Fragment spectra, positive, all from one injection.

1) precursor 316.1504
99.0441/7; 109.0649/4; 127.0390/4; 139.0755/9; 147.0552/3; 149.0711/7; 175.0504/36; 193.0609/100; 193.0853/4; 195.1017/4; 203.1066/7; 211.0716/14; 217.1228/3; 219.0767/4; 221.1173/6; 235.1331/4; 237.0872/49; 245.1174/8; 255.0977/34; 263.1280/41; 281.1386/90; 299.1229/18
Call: The ion is C13H22N3O6+. RT 4.3 min.

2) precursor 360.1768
89.0598/15 [C4H9O2+]; 107.0704/18 [C4H11O3+]; 147.0554/2; 149.0711/6 [C8H9N2O+]; 175.0504/31 [C9H7N2O2+]; 193.0610/36 [C9H9N2O3+]; 211.0717/3; 219.0767/25; 233.1179/1; 237.0872/100; 255.0979/4; 255.1340/2; 261.1125/2; 279.1231/2; 281.1134/59 [C13H17N2O5+ (loss of C2H9NO2)]; 297.1333/2; 299.1245/2; 307.1179/3; 307.1544/2; 325.1360/9; 343.1499/15 [C15H23N2O7+ (loss of NH3)]; 360.1816/1
Call: The ion is C15H26N3O7+. This ion alone may not settle the call. RT 4.6 min.

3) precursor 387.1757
87.0442/36 [C4H7O2+]; 89.0598/56 [C4H9O2+]; 95.0491/7 [C6H7O+]; 107.0704/46 [C4H11O3+]; 109.0648/6 [C7H9O+]; 133.0861/15 [C6H13O3+]; 149.0713/9 [C8H9N2O+]; 175.0510/6 [C9H7N2O2+]; 177.1122/5 [C8H17O4+]; 193.0612/14 [C9H9N2O3+]; 219.0768/100; 237.0875/6 [C11H13N2O4+]; 281.1136/37 [C13H17N2O5+]; 288.1310/6; 306.1419/10; 324.1520/5; 325.1397/20 [C15H21N2O6+ (loss of C2H6O2)]; 334.1365/9; 334.1742/5; 352.0841/7; 352.1464/14; 370.1565/7
Call: The ion is C17H27N2O8+. Class: Benzene and substituted derivatives. RT 4.9 min.

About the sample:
Source given for the study: environmental samples
Acquired on: Q Exactive
Study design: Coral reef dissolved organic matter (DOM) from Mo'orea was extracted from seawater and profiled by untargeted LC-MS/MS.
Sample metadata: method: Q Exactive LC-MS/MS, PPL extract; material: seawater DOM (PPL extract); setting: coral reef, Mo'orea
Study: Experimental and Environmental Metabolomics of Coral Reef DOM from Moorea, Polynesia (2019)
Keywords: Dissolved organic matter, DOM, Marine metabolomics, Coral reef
